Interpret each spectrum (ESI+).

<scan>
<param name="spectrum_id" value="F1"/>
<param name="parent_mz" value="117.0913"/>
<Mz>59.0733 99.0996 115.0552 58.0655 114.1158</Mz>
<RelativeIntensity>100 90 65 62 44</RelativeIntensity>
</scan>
Likely formula C6H12O2 ([M+H]+, ion C6H13O2+). Much of the strong signal is not assigned to this ion. The spectrum may be mixed. Observed at 242 s. CE 40.

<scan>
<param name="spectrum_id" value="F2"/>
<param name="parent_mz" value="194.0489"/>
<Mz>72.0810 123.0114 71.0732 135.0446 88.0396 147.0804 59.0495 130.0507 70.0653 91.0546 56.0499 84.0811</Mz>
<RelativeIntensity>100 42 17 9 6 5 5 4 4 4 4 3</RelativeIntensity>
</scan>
Tentative composition C6H12NO4S+. Estimated probability 0.64. The spectrum may be mixed. Observed at 243 s. CE 40.
Fragment ions: m/z 59.0495 C3H7O+; m/z 70.0653 C4H8N+; m/z 72.0810 C4H10N+; m/z 88.0396 C3H6NO2+; m/z 123.0114 C3H7O3S+; m/z 130.0507 C5H8NO3+

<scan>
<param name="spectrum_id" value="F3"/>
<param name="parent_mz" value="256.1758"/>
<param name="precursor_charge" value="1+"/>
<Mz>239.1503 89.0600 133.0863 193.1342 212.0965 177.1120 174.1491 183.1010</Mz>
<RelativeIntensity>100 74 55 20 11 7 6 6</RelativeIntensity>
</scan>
Likely pentaethylene glycol, OCCOCCOCCOCCOCCO or a close isomer (C10H22O6, [M+NH4]+). Likely class: Organooxygen compounds. Estimated probability 0.73. Observed at 244 s. CE 40.
Structure candidates for C10H22O6 [M+NH4]+, most likely first: pentaethylene glycol, OCCOCCOCCOCCOCCO (45%); other (55%)
Fragment ions: m/z 89.0600 C4H9O2+; m/z 133.0863 C6H13O3+; m/z 174.1491 C9H20NO2+; m/z 177.1120 C8H17O4+; m/z 239.1503 C10H23O6+

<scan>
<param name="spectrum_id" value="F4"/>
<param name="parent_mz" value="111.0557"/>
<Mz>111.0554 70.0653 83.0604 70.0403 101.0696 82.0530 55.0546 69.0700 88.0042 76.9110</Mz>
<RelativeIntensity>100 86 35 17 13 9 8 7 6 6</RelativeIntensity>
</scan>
Likely formula C5H6N2O ([M+H]+, ion C5H7N2O+). The spectrum may be mixed. Observed at 244 s. CE 40.

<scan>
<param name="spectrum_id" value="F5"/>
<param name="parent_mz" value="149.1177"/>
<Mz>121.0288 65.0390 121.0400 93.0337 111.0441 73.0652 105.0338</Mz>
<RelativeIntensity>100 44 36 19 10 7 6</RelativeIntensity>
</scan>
Tentative composition C7H17O3+. The spectrum may be mixed. Observed at 245 s. CE 40.

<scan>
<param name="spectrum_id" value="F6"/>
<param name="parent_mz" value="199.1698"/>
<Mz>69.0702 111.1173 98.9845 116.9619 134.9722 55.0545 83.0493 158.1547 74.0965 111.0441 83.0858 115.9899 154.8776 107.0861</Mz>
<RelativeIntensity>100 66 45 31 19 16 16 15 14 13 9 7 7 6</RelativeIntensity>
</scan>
Tentative composition C12H23O2+. This spectrum alone may not be enough to confirm it. Estimated probability 0.84. Observed at 246 s. CE 40.
Fragment ions: m/z 55.0545 C4H7+; m/z 69.0702 C5H9+; m/z 83.0493 C5H7O+; m/z 83.0858 C6H11+; m/z 107.0861 C8H11+; m/z 111.1173 C8H15+

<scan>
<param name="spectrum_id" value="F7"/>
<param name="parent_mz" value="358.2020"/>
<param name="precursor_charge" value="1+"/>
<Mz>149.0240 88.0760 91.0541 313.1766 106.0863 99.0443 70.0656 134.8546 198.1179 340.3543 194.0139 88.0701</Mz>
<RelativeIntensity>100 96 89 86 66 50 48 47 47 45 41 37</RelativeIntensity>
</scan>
Tentative composition C21H28NO4+. Estimated probability 0.79. Observed at 246 s. CE 40.
Fragment ions: m/z 70.0656 C4H8N+; m/z 88.0760 C4H10NO+; m/z 91.0541 C7H7+; m/z 99.0443 C5H7O2+; m/z 106.0863 C4H12NO2+; m/z 149.0240 C8H5O3+

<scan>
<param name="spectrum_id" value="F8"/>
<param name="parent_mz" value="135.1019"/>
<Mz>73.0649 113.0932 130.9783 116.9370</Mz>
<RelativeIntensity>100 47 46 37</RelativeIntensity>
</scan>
Likely formula C6H14O3 ([M+H]+, ion C6H15O3+). Observed at 248 s. CE 40.

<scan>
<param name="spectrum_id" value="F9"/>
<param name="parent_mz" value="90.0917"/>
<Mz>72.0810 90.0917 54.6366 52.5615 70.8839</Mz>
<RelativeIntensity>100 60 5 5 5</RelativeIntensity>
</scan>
[M+H]+ of C4H11NO; a weak lead is Dimethylethanolamine, CN(C)CCO or something close to it. Likely class: Organonitrogen compounds. Estimated probability 0.52. Observed at 249 s. CE 40.
Structure candidates for C4H11NO [M+H]+, most likely first: Dimethylethanolamine, CN(C)CCO (45%); other (55%)
Fragment ions: m/z 72.0810 C4H10N+; m/z 90.0917 C4H12NO+ precursor

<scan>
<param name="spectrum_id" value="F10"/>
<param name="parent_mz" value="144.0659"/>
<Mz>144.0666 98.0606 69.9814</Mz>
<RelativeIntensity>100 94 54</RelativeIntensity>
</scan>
Ion formula C6H10NO3+; adduct and structure open. This scan alone may not settle the call. Estimated probability 0.95. Observed at 250 s. CE 40.
Fragment ions: m/z 98.0606 C5H8NO+; m/z 144.0666 C6H10NO3+ precursor

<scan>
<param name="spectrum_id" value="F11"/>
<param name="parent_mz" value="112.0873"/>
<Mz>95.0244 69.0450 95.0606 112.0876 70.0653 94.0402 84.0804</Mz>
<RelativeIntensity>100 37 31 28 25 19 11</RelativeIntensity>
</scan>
Likely formula C5H9N3 ([M+H]+, ion C5H10N3+). The spectrum may be mixed. Observed at 250 s. CE 40.

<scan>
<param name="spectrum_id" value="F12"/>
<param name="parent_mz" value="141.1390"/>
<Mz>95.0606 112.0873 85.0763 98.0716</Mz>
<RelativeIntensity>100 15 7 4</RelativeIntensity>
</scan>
Tentative composition C8H17N2+. Much of the strong signal is not assigned to this ion. The spectrum may be mixed. Observed at 251 s. CE 40.

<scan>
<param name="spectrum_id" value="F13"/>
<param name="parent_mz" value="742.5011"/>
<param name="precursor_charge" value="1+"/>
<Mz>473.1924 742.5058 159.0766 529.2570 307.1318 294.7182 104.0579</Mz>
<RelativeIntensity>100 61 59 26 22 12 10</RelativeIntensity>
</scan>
Tentative composition C42H68N3O8+. Estimated probability 0.66. Observed at 253 s. CE 40.
Fragment ions: m/z 159.0766 C6H11N2O3+; m/z 307.1318 C18H17N3O2+•; m/z 473.1924 C24H29N2O8+; m/z 529.2570 C28H37N2O8+; m/z 742.5058 C42H68N3O8+ precursor

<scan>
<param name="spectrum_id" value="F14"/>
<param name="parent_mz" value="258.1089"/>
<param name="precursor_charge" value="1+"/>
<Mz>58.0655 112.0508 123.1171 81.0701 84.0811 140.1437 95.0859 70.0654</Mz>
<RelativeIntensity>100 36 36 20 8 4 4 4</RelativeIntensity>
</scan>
Tentative composition C10H16N3O5+. This spectrum alone may not be enough to confirm it. Estimated probability 0.60. The spectrum may be mixed. Observed at 253 s. CE 40.
Fragment ions: m/z 58.0655 C3H8N+; m/z 81.0701 C6H9+; m/z 84.0811 C5H10N+; m/z 112.0508 C4H6N3O+; m/z 123.1171 C9H15+

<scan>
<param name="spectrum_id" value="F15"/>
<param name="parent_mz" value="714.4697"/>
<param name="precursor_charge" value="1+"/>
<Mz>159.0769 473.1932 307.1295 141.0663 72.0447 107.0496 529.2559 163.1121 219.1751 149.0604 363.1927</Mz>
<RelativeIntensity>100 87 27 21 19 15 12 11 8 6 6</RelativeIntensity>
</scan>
Likely Antioxidant 697, CC(C)(C)c1cc(CCC(=O)OCCNC(=O)C(=O)NCCOC(=O)CCc2cc(C(C)(C)C)c(O)c(C(C)(C)C)c2)cc(C(C)(C)C)c1O (C40H60N2O8, [M+NH4]+). Likely class: Carboxylic acids and derivatives. Estimated probability 0.87. Observed at 253 s. CE 40.
Structure candidates for C40H60N2O8 [M+NH4]+, most likely first: Antioxidant 697, CC(C)(C)c1cc(CCC(=O)OCCNC(=O)C(=O)NCCOC(=O)CCc2cc(C(C)(C)C)c(O)c(C(C)(C)C)c2)cc(C(C)(C)C)c1O (87%); other (13%)
Fragment ions: m/z 72.0447 C3H6NO+; m/z 107.0496 C7H7O+ hydroxybenzyl; m/z 141.0663 C6H9N2O2+; m/z 149.0604 C9H9O2+; m/z 159.0769 C6H11N2O3+; m/z 163.1121 C11H15O+; m/z 219.1751 C15H23O+; m/z 307.1295 C15H19N2O5+; m/z 363.1927 C19H27N2O5+; m/z 473.1932 C24H29N2O8+; m/z 529.2559 C28H37N2O8+

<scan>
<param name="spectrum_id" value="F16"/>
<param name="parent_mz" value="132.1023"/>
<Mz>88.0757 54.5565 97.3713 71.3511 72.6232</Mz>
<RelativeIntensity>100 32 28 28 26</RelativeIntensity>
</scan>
Ion formula C6H14NO2+; adduct and structure open. This scan alone may not settle the call. Observed at 256 s. CE 40.

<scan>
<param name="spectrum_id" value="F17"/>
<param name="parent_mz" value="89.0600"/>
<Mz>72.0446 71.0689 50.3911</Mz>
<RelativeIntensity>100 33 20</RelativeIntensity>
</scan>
Tentative composition C4H9O2+. Possibly formed in the source. Much of the strong signal is not assigned to this ion. Observed at 256 s. CE 40.

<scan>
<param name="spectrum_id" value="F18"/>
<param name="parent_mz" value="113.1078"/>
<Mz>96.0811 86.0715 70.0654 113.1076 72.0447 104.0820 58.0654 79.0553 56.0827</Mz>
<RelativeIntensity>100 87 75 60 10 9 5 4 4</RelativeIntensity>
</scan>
Ion formula C6H13N2+; adduct and structure open. Estimated probability 0.99. Observed at 257 s. CE 40.
Structure candidates, most likely first: N-acetylputrescine, CC(=O)NCCCCN as [M+H-H2O]+ (26%); 2,4,5-trimethyl-2,3-dihydro-1H-imidazole, CC1=C(C)NC(C)N1 as [M+H]+ (6%); 5,6-dimethyl-1,2,3,6-tetrahydropyrazine, CC1=NCCNC1C as [M+H]+ (3%); 1-[(2R)-pyrrolidin-2-yl]ethanimine, CC(=N)C1CCCN1 as [M+H]+ (3%); other (62%)
Fragment ions: m/z 58.0654 C3H8N+; m/z 70.0654 C4H8N+; m/z 96.0811 C6H10N+; m/z 113.1076 C6H13N2+ precursor

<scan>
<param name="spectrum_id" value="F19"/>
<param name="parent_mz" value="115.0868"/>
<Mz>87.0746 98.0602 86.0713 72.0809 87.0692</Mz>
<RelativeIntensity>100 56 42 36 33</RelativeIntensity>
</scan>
Likely formula C5H10N2O ([M+H]+, ion C5H11N2O+). The spectrum may be mixed. Observed at 257 s. CE 40.

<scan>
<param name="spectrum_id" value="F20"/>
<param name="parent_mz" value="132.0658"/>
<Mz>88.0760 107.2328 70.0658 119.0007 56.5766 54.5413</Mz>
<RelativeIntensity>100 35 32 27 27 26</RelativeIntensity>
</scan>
Likely formula C5H9NO3 ([M+H]+, ion C5H10NO3+). Estimated probability 0.88. The spectrum may be mixed. Observed at 257 s. CE 40.
Fragment ions: m/z 70.0658 C4H8N+; m/z 88.0760 C4H10NO+

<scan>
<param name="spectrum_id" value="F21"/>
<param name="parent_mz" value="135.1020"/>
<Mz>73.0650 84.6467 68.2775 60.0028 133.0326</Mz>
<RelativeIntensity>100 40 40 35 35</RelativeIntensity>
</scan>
Likely formula C6H14O3 ([M+H]+, ion C6H15O3+). Much of the strong signal is not assigned to this ion. Observed at 258 s. CE 40.

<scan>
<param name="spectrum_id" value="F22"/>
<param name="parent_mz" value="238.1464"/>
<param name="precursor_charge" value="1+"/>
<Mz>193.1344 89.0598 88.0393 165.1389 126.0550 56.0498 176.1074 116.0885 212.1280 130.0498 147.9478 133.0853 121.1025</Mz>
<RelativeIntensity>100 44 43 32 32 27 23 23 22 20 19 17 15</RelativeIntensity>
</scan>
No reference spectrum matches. No formula scored well. Low-mass fragments fit 89.0598 C4H9O2+. Often a marker: 89.0598 (polyethylene glycol unit); isomers are possible. Observed at 259 s. CE 40.

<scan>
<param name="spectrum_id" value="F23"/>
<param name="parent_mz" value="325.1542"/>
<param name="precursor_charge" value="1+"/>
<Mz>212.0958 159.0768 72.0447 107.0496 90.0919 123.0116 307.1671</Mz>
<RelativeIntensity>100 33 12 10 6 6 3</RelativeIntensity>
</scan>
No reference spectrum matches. No formula scored well. Low-mass fragments fit 159.0768 C6H11N2O3+, 107.0496 C7H7O+, 90.0919 C4H12NO+, 72.0447 C3H6NO+. Observed at 259 s. CE 40.

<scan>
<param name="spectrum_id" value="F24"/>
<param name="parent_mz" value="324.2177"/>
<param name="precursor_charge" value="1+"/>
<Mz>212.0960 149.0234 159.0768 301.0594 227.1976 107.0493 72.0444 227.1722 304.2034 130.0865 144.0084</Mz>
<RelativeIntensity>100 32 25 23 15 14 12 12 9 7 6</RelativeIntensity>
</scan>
Tentative composition C18H30NO4+. This scan alone may not settle the call. Much of the strong signal is not assigned to this ion. Observed at 259 s. CE 40.

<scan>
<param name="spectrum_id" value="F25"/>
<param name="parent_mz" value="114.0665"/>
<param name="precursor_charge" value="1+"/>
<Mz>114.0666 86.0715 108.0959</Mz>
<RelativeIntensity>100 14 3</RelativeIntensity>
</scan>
Likely formula C4H7N3O ([M+H]+, ion C4H8N3O+). This scan alone may not settle the call. Estimated probability 0.74. Observed at 261 s. CE 40.
Structure candidates for C4H7N3O [M+H]+, most likely first: Creatinine, CN1CC(=O)NC1=N (27%); other (73%)
Fragment ions: m/z 86.0715 C3H8N3+; m/z 114.0666 C4H8N3O+ precursor

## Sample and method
Instrument: Thermo Q Exactive HF-X Orbitrap
Sample: method: positive ion data-dependent MS/MS; run type: pooled QC; material: Blood (serum); chromatography: HILIC; SeQuant ZIC- pHILIC (150 x 2.1mm,5um)
Study: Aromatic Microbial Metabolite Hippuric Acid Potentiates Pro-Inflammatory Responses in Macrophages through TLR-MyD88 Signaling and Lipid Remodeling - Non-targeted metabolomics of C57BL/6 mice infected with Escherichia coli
